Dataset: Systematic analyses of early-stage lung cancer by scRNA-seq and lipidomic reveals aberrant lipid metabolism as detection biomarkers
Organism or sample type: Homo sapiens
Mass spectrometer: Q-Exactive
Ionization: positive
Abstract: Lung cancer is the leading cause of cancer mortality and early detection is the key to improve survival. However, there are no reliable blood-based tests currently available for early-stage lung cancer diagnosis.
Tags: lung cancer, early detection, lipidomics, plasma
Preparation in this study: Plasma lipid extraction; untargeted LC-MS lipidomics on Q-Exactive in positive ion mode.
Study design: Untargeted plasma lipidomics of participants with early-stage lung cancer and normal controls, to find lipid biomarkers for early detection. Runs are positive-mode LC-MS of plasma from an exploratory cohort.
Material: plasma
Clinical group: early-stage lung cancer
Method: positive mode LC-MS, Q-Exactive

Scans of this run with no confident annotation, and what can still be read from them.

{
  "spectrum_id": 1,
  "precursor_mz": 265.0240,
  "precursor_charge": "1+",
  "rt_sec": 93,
  "peakList": [[183.0421,1.00,"C5H12O5P+ (*CC(CO)(CO)COP(O)O)"],[201.0526,0.95],[82.9900,0.86,"H4O3P+"],[83.0499,0.64,"C5H7O+"],[71.0499,0.50,"C4H7O+"],[119.0708,0.45,"C5H11O3+"],[101.0602,0.35,"C5H9O2+"],[149.0234,0.32],[229.0030,0.25,"C5H11O6P2+"],[135.0209,0.22,"C4H8O3P+"],[153.0315,0.17,"C4H10O4P+"],[165.0314,0.16,"C5H10O4P+"],[117.0103,0.13],[219.1742,0.10]]
}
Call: Likely OCC(CO)(COP(O)O)COP(O)O (C5H14O8P2, [M+H]+).
Chance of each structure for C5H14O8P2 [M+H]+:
  OCC(CO)(COP(O)O)COP(O)O (0.75)
  not listed (0.25)

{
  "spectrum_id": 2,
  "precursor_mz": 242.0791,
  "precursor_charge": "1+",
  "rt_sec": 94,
  "peakList": [[184.0736,1.00,"C5H15NO4P+"],[86.0971,0.22,"C5H12N+"],[242.0790,0.15,"precursor"],[98.9761,0.03],[116.9866,0.03],[185.0767,0.03],[104.1076,0.03],[71.0499,0.03],[117.0103,0.02],[119.0710,0.02],[102.1282,0.02],[134.9969,0.02],[82.9899,0.02],[101.0603,0.02]]
}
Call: Ion formula probably C7H17NO6P+.
Chance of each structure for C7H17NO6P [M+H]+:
  C[N+](C)(C)CCOP(=O)(O)OCC(=O)O (0.38)
  not listed (0.62)

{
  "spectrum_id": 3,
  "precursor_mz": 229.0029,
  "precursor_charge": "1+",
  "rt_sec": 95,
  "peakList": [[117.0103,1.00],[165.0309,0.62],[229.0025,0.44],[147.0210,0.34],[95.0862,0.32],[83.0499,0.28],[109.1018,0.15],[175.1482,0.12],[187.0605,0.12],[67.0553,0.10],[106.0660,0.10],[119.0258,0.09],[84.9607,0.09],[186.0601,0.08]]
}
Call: Candidate ion formulas, none certain: C5H11O6P2+ 0.42.

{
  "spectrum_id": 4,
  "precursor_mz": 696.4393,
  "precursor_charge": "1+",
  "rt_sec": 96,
  "peakList": [[89.0604,1.00,"C4H9O2+ (*CCOCCO)"],[133.0858,0.43,"C6H13O3+ (*CCOCCOCCO)"],[91.9292,0.31],[696.4392,0.23,"precursor"],[177.1125,0.10,"C8H17O4+ (*CCOCCOCCOCCO)"],[87.0450,0.10,"C4H7O2+"],[679.4088,0.10],[59.0614,0.05]]
}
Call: Likely HO-PEG15-OH, OCCOCCOCCOCCOCCOCCOCCOCCOCCOCCOCCOCCOCCOCCOCCO (C30H62O16, [M+NH4]+). Class: Organooxygen compounds.
Chance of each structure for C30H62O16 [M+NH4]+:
  HO-PEG15-OH, OCCOCCOCCOCCOCCOCCOCCOCCOCCOCCOCCOCCOCCOCCOCCO (0.87)
  not listed (0.13)

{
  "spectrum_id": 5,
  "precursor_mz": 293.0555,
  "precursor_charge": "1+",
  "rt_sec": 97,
  "peakList": [[97.0055,1.00,"CH6O3P+"],[215.0681,0.31],[197.0576,0.28,"C6H14O5P+"],[83.0498,0.23,"C5H7O+"],[71.0499,0.19,"C4H7O+"],[119.0706,0.15,"C5H11O3+"],[101.0603,0.13,"C5H9O2+"],[149.0364,0.09,"C5H10O3P+"],[117.0104,0.09],[243.0184,0.08,"C6H13O6P2+"],[167.0470,0.07,"C5H12O4P+"],[165.0313,0.05,"C5H10O4P+"],[78.9950,0.05],[147.0206,0.03]]
}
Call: C7H19O8P2+; most likely C7H18O8P2 as [M+H]+. No structure assigned. Class: Organic phosphonic acids and derivatives. This scan alone may not settle the call.
Chance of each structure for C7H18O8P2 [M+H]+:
  CP(=O)(O)OCC(CO)(CO)COP(C)(=O)O (0.37)
  not listed (0.63)

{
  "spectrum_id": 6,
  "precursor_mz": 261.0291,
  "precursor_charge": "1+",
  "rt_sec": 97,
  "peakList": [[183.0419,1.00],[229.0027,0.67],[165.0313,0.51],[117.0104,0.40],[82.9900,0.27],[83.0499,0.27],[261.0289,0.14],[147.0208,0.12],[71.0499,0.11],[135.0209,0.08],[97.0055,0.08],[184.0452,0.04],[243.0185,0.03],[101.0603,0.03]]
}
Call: Likely calcium adduct ion: CaC8H13O7+.

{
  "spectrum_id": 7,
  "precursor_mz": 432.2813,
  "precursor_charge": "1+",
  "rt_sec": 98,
  "peakList": [[89.0604,1.00,"C4H9O2+ (*CCOCCO)"],[415.2542,0.54,"C18H39O10+"],[133.0862,0.53,"C6H13O3+ (*CCOCCOCCO)"],[177.1123,0.16,"C8H17O4+ (*CCOCCOCCOCCO)"],[432.2819,0.07,"precursor"],[416.2586,0.06],[102.1283,0.06],[87.0448,0.06,"C4H7O2+"],[221.1389,0.03],[327.2016,0.02],[371.2275,0.02],[90.0638,0.02],[119.0858,0.02],[59.0612,0.02]]
}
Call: Likely Nonaethylene glycol, OCCOCCOCCOCCOCCOCCOCCOCCOCCO (C18H38O10, [M+NH4]+). Class: Organooxygen compounds.
Chance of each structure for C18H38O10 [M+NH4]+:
  Nonaethylene glycol, OCCOCCOCCOCCOCCOCCOCCOCCOCCO (0.87)
  not listed (0.13)

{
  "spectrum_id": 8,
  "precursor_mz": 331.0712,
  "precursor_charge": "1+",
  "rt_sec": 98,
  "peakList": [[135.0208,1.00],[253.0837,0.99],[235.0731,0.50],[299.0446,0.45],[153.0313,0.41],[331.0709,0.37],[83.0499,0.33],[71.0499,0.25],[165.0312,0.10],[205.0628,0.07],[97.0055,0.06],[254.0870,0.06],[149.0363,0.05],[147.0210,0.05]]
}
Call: Candidate ion formulas, none certain: C10H21O8P2+ 0.26. By mass alone: 71.0499 C4H7O+.

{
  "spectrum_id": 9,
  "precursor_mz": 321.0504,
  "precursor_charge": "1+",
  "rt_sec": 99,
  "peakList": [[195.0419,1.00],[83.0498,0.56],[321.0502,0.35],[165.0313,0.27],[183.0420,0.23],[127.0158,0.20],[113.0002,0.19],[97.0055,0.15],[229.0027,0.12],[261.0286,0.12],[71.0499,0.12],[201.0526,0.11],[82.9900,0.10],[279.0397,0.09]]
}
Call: Candidate ion formulas, none certain: C8H19O9P2+ 0.39. By mass alone: 71.0499 C4H7O+.

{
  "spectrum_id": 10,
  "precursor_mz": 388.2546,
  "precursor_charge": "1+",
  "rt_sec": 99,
  "peakList": [[89.0604,1.00,"C4H9O2+ (*CCOCCO)"],[371.2279,0.58,"C16H35O9+"],[59.0613,0.47],[133.0862,0.47,"C6H13O3+ (*CCOCCOCCO)"],[177.1123,0.17,"C8H17O4+ (*CCOCCOCCOCCO)"],[153.0912,0.12,"C9H13O2+"],[195.1383,0.11,"C12H19O2+"],[372.2320,0.06],[141.0183,0.06,"C6H5O4+"],[111.0446,0.05,"C6H7O2+"],[388.2541,0.05,"precursor"],[87.0446,0.04],[221.1383,0.03],[88.1128,0.03]]
}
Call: Likely Octaethylene glycol, OCCOCCOCCOCCOCCOCCOCCOCCO (C16H34O9, [M+NH4]+). Class: Organooxygen compounds.
Chance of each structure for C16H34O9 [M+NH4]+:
  Octaethylene glycol, OCCOCCOCCOCCOCCOCCOCCOCCO (0.88)
  not listed (0.12)

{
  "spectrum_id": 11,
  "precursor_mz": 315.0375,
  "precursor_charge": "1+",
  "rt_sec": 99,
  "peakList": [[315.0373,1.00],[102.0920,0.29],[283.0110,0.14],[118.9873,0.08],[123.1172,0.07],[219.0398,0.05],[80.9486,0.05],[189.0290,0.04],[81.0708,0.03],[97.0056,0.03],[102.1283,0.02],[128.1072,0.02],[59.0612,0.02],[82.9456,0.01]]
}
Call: Ion formula probably C7H18NaO8P2+.

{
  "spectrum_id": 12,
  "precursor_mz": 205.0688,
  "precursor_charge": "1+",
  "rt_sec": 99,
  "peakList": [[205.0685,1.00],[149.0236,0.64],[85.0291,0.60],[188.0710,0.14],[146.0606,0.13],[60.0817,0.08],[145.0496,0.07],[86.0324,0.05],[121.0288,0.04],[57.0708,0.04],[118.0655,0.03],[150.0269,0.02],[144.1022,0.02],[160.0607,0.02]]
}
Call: Ion formula probably C6H14NaO6+.

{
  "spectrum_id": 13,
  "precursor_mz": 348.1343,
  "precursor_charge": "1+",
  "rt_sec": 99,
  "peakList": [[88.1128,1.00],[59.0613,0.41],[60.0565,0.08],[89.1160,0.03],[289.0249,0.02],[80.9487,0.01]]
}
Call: Candidate ion formulas, none certain: C20H18N3O3+ 0.67. Top candidate: [M+H]+ of C20H17N3O3. By mass alone: 88.1128 C5H14N+, 59.0613 C2H7N2+.

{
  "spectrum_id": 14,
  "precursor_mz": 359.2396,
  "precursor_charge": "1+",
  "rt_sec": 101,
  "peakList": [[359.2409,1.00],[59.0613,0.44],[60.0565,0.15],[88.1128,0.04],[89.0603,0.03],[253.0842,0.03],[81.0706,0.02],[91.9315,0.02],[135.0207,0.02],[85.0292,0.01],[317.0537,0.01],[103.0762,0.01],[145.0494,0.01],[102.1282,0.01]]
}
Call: Composition C17H36NaO6+; not identified further. Another ion of the same compound would help confirm this.

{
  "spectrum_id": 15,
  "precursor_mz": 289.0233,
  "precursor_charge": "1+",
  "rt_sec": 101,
  "peakList": [[183.0421,1.00,"C5H12O5P+"],[83.0499,0.75,"C5H7O+"],[247.0135,0.72,"C5H13O7P2+"],[229.0027,0.63,"C5H11O6P2+"],[289.0239,0.41,"precursor"],[165.0314,0.38,"C5H10O4P+"],[117.0104,0.24],[127.0158,0.23,"C2H8O4P+"],[82.9900,0.17,"H4O3P+"],[147.0209,0.07,"C5H8O3P+"],[71.0500,0.06,"C4H7O+"],[88.1127,0.06],[65.0395,0.06,"C5H5+"],[188.9714,0.05,"C2H7O6P2+"]]
}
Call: Tentatively COP1(=O)OCC2(CO1)COP(=O)(OC)OC2 or a related isomer (C7H14O8P2, [M+H]+). This scan alone may not settle the call.
Chance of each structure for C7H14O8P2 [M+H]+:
  COP1(=O)OCC2(CO1)COP(=O)(OC)OC2 (0.29)
  not listed (0.71)

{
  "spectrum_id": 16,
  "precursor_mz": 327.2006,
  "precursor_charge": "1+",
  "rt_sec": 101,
  "peakList": [[89.0604,1.00,"C4H9O2+ (*CCOCCO)"],[117.0551,0.71,"C5H9O3+"],[133.0865,0.48,"C6H13O3+ (*CCOCCOCCO)"],[311.1697,0.29,"C13H27O8+"],[59.0614,0.24],[59.0502,0.20,"C3H7O+"],[327.2029,0.19,"precursor"],[177.1131,0.18,"C8H17O4+ (*CCOCCOCCOCCO)"],[249.0250,0.07],[73.0296,0.07,"C3H5O2+"],[98.9851,0.07],[96.9225,0.06],[161.0802,0.06],[60.0567,0.05]]
}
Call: Likely heptaethylene glycol, OCCOCCOCCOCCOCCOCCOCCO (C14H30O8, [M+H]+). Class: Organooxygen compounds. This scan alone may not settle the call.
Chance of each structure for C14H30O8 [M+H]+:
  heptaethylene glycol, OCCOCCOCCOCCOCCOCCOCCO (0.80)
  not listed (0.20)

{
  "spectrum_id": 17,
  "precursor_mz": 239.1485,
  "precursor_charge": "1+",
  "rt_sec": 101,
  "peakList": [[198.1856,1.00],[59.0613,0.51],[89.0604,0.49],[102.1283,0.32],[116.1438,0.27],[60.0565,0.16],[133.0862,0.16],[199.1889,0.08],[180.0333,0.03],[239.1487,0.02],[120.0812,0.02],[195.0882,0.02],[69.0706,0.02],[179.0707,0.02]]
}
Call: Ion formula probably C10H23O6+. Some main peaks are unassigned, so the spectrum may be mixed.

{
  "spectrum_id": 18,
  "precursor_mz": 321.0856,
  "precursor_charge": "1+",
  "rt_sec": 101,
  "peakList": [[195.0420,1.00,"C6H12O5P+"],[83.0498,0.99,"C5H7O+"],[97.0055,0.81,"CH6O3P+"],[183.0420,0.71,"C5H12O5P+"],[201.0525,0.67],[279.0396,0.56,"C6H17O8P2+"],[215.0680,0.49],[82.9900,0.48,"H4O3P+"],[71.0499,0.47,"C4H7O+"],[119.0707,0.45,"C5H11O3+"],[197.0575,0.36,"C6H14O5P+"],[165.0313,0.35,"C5H10O4P+"],[101.0603,0.33,"C5H9O2+"],[229.0027,0.27]]
}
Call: Ion formula probably C9H23O8P2+.
Chance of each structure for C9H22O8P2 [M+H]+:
  COP(O)OCC(CO)(CO)COP(O)OC(C)C (in silico) (0.17)
  not listed (0.83)

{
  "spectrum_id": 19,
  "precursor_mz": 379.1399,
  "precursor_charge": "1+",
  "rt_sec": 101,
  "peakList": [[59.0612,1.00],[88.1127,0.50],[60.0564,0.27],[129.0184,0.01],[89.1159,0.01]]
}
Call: Candidate ion formulas, none certain: C20H19N4O4+ 0.19. By mass alone: 88.1127 C5H14N+, 59.0612 C2H7N2+.

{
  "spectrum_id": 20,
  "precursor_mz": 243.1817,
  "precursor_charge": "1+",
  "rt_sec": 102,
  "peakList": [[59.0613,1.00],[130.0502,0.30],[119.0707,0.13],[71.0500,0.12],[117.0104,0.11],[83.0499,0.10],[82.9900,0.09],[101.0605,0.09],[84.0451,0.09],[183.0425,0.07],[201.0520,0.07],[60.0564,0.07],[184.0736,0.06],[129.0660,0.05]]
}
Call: Candidate ion formulas, none certain: C11H23N4O2+ 0.21. By mass alone: 84.0451 C4H6NO+, 59.0613 C2H7N2+.

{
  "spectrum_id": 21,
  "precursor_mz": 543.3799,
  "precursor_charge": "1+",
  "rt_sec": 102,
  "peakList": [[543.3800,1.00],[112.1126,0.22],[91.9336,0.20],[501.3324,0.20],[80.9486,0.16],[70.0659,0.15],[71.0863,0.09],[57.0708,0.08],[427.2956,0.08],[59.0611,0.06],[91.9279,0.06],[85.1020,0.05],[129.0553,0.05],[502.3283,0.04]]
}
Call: By mass alone: 112.1126 C7H14N+, 85.1020 C6H13+, 71.0863 C5H11+, 70.0659 C4H8N+, 59.0611 C2H7N2+, 57.0708 C4H9+. Commonly read as 70.0659 (proline immonium), though other structures fit.

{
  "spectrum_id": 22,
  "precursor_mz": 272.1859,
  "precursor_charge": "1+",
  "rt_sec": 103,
  "peakList": [[88.1128,1.00,"C5H14N+"],[272.1859,0.70,"precursor"],[58.0660,0.64,"C3H8N+"],[130.0502,0.28,"C5H8NO3+"],[123.1172,0.21,"C9H15+"],[84.0451,0.13,"C4H6NO+"],[81.0707,0.08,"C6H9+"],[147.0768,0.08],[129.0662,0.07],[59.0613,0.06],[140.1438,0.06,"C9H18N+"],[84.0814,0.06,"C5H10N+"],[115.0394,0.06,"C5H7O3+"],[125.0965,0.05,"C8H13O+"]]
}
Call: C14H26NO4+; most likely C14H25NO4 as [M+H]+. No structure assigned.
Chance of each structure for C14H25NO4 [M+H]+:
  CC1(C)CC(OC(=O)CCCC(=O)O)CC(C)(C)N1 (0.28)
  COC(=O)CCC(=O)OC1CC(C)(C)NC(C)(C)C1 (0.20)
  not listed (0.52)

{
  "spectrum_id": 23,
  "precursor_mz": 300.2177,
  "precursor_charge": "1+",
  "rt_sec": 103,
  "peakList": [[69.0343,1.00,"C4H5O+"],[135.0807,0.81,"C9H11O+"],[86.0971,0.81],[107.0861,0.69,"C8H11+"],[300.2172,0.69,"precursor"],[255.1129,0.64],[89.0603,0.44],[119.0496,0.44,"C8H7O+"],[129.0549,0.37,"C6H9O3+"],[83.0499,0.34,"C5H7O+"],[85.0291,0.30,"C4H5O2+"],[283.1756,0.28],[133.0863,0.26],[111.0446,0.26,"C6H7O2+"]]
}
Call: Ion formula probably C16H30NO4+. The call may need more than this one scan.

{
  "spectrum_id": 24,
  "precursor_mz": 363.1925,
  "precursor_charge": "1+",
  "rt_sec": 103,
  "peakList": [[113.0602,1.00,"C6H9O2+"],[102.1282,0.95,"C6H16N+"],[321.1316,0.57],[59.0614,0.53,"C2H7N2+"],[363.1933,0.48,"precursor"],[146.0969,0.43,"C10H12N+"],[214.1081,0.40,"C10H16NO4+ (*C1(C(=O)OC)CCN(CCC(=O)O)CC1)"],[247.1448,0.38,"C14H19N2O2+"],[129.0190,0.36,"C5H5O4+"],[259.1811,0.33,"C16H23N2O+"],[331.1667,0.32,"C18H23N2O4+"],[91.9302,0.29],[60.0567,0.28],[303.1721,0.27,"C17H23N2O3+"]]
}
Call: Likely Remifentanil Acid, CCC(=O)N(c1ccccc1)C1(C(=O)OC)CCN(CCC(=O)O)CC1 (C19H26N2O5, [M+H]+). Class: Piperidines.
Chance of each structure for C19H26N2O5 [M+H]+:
  Remifentanil Acid, CCC(=O)N(c1ccccc1)C1(C(=O)OC)CCN(CCC(=O)O)CC1 (0.81)
  not listed (0.19)

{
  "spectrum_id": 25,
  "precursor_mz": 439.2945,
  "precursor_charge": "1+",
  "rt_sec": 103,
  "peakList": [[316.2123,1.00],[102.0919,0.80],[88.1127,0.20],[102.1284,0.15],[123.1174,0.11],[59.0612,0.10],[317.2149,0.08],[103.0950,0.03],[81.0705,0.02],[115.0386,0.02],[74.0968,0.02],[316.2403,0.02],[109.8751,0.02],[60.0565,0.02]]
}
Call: By mass alone: 123.1174 C9H15+, 102.1284 C6H16N+, 88.1127 C5H14N+, 59.0612 C2H7N2+.

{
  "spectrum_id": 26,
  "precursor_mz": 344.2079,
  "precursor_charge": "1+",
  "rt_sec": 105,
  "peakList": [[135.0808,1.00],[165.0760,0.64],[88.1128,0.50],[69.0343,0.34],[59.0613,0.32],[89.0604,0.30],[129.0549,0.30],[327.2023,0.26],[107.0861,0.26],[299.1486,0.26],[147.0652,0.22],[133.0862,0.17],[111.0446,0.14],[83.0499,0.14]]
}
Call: Candidate ion formulas, none certain: C17H30NO6+ 0.59. Under C17H30NO6+: main product ions: 299.1486 C15H23O6+, 165.0760 C6H13O5+, 147.0652 C6H11O4+, 135.0808 C9H11O+, 133.0862 C6H13O3+, 129.0549 C6H9O3+, 111.0446 C6H7O2+, 107.0861 C8H11+, 89.0604 C4H9O2+, 83.0499 C5H7O+, 69.0343 C4H5O+.

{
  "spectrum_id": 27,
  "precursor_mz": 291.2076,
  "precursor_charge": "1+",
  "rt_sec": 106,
  "peakList": [[126.1281,1.00,"C8H16N+"],[291.2073,0.34,"precursor"],[142.1230,0.24,"C8H16NO+"],[97.0059,0.04],[213.0525,0.04],[127.1318,0.04],[259.0124,0.03],[169.0861,0.03],[98.0971,0.03],[91.9314,0.03],[245.0061,0.03],[147.0808,0.02],[84.0816,0.02],[83.0499,0.02]]
}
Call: C17H27N2O2+; most likely C17H26N2O2 as [M+H]+. No structure assigned.

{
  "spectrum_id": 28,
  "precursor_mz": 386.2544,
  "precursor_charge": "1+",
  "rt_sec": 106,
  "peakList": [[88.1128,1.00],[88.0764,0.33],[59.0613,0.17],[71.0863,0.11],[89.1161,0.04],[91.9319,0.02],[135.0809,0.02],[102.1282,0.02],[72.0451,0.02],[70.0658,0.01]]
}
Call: Candidate ion formulas, none certain: C21H32N5O2+ 0.17. By mass alone: 88.1128 C5H14N+, 88.0764 C4H10NO+, 71.0863 C5H11+, 59.0613 C2H7N2+.

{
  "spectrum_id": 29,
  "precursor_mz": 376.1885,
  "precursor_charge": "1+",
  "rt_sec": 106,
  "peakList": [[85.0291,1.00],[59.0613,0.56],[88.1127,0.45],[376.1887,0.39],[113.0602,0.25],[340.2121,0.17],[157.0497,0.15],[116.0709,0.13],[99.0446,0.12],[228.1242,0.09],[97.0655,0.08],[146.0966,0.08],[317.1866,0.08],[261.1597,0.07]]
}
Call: Mass differences fit HCl to 340.2121. By mass alone: 146.0966 C10H12N+, 116.0709 C5H10NO2+, 88.1127 C5H14N+, 85.0291 C4H5O2+, 59.0613 C2H7N2+.
